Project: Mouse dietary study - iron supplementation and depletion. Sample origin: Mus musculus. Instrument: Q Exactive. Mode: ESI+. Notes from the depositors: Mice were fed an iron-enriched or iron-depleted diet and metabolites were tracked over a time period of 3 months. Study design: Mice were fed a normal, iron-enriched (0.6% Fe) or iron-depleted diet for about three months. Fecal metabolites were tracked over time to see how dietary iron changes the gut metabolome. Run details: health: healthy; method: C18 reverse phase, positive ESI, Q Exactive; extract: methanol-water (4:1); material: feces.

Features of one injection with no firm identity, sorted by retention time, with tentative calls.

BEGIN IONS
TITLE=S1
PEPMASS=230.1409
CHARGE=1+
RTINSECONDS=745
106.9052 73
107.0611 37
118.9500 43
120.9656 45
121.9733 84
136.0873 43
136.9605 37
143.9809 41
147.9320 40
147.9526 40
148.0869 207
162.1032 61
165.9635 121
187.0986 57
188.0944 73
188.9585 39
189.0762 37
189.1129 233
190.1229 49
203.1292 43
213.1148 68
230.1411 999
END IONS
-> Tentative composition C12H16N5+. Another ion of the same compound would help confirm this.

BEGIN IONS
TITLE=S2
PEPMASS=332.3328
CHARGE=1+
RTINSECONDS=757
91.0549 374 C7H7+
91.9219 19
240.2686 216 C16H34N+ (C7H8 lost)
332.3316 999 C23H42N+ (precursor)
END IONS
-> [M]+ of C23H42N; a weak lead is Benzyl-dimethyl-tetradecylammonium, CCCCCCCCCCCCCC[N+](C)(C)Cc1ccccc1 or something close to it. Class: Benzene and substituted derivatives. Estimated probability 0.58.
Candidates, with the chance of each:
Benzyl-dimethyl-tetradecylammonium, CCCCCCCCCCCCCC[N+](C)(C)Cc1ccccc1 as [M]+ (58%)
Piptamine(antibiotic), CCCCCCCCCCCCCCCN(C)Cc1ccccc1 as [M+H]+ (4%)
N-benzylhexadecan-1-amine, CCCCCCCCCCCCCCCCNCc1ccccc1 as [M+H]+ (3%)
other (35%)

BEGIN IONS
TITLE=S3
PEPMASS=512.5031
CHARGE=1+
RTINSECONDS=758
81.0705 96 C6H9+
83.0862 60 C6H11+
95.0863 151 C7H11+
109.1017 71 C8H13+
142.9385 58
228.2314 48
238.2536 209 C16H32N+
256.2635 712 C16H34NO+
266.2842 49 C18H36N+
284.2960 52 C18H38NO+
476.4841 44 C32H62NO+ (2 H2O lost)
494.4934 999 C32H64NO2+ (H2O lost)
512.5060 103 C32H66NO3+ (precursor)
END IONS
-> Likely formula C32H65NO3 ([M+H]+, ion C32H66NO3+). Class: Sphingolipids. Estimated probability 0.90.

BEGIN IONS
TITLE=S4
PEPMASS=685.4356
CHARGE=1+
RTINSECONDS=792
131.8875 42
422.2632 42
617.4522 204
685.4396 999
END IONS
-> Likely Tris(2,4-di-tert-butylphenyl)phosphate, CC(C)(C)c1ccc(OP(=O)(Oc2ccc(C(C)(C)C)cc2C(C)(C)C)Oc2ccc(C(C)(C)C)cc2C(C)(C)C)c(C(C)(C)C)c1 (C42H63O4P, [M+Na]+). Another ion of the same compound would help confirm this. Estimated probability 0.74.
